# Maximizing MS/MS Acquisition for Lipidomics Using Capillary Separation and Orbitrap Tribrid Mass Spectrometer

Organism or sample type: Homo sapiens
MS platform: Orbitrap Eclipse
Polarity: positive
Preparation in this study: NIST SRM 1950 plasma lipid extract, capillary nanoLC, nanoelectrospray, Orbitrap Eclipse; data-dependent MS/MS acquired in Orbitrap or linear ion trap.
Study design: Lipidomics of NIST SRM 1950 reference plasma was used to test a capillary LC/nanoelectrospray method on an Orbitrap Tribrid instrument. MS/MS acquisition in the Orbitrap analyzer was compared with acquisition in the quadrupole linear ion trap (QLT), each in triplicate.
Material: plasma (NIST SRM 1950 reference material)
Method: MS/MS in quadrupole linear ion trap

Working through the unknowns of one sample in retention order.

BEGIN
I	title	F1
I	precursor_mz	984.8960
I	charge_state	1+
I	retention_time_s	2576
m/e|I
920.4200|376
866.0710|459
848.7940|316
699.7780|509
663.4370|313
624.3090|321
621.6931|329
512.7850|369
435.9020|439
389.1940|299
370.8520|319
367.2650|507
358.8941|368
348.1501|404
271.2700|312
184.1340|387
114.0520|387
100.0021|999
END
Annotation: The ion is C63H118NO6+.

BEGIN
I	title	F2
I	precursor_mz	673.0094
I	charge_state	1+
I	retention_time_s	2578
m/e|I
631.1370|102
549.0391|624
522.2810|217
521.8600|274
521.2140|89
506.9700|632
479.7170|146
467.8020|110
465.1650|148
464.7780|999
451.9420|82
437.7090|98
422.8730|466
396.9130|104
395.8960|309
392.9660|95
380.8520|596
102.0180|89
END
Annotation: Likely inorganic or metal-containing ion. (p = 0.65)

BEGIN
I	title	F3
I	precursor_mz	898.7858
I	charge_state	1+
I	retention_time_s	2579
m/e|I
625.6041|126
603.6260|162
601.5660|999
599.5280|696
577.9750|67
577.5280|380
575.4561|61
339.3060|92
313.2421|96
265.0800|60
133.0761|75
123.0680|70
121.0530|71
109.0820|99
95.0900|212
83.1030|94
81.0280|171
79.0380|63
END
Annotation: Tentative composition C57H104NO6+.

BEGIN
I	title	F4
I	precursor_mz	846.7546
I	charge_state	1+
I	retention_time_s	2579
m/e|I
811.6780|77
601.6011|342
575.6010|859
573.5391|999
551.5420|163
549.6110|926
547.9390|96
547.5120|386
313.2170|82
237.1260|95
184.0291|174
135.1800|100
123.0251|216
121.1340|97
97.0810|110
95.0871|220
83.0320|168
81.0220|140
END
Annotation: Tentative composition C53H100NO6+. Much of the strong signal is not assigned to this ion.

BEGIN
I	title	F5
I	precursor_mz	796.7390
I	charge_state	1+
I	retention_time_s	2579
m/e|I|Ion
651.4890|21|
580.6090|29|
552.4670|89|
551.3970|72|
538.5590|52|
538.2200|33|
537.7640|27|
537.4550|25|
524.5281|232|
523.4821|113|
185.0610|117|
184.0961|999|C9H14NO3+
125.0370|21|
121.0820|23|
102.1130|27|
84.9610|31|
83.0660|24|
71.0170|23|
END
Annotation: Tentative composition C49H98NO6+. (p = 0.79)

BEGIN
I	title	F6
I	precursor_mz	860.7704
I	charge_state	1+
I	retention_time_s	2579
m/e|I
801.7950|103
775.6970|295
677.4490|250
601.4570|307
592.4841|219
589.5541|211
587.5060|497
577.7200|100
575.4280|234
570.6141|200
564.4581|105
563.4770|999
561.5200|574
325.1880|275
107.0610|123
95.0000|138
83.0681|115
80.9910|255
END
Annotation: Tentative composition C54H102NO6+. Much of the strong signal is not assigned to this ion.

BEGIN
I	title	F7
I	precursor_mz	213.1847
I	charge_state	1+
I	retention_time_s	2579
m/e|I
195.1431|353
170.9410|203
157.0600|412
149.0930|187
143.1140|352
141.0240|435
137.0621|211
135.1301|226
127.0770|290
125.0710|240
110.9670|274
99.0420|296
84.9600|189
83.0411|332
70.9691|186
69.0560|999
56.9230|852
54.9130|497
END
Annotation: Unassigned.

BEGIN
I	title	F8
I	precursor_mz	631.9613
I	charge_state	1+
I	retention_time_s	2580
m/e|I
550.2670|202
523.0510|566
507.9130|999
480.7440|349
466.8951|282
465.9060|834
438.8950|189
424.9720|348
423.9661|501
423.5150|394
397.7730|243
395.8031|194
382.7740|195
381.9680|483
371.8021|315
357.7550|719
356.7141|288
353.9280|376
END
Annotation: Likely inorganic or metal-containing ion. (p = 0.65)
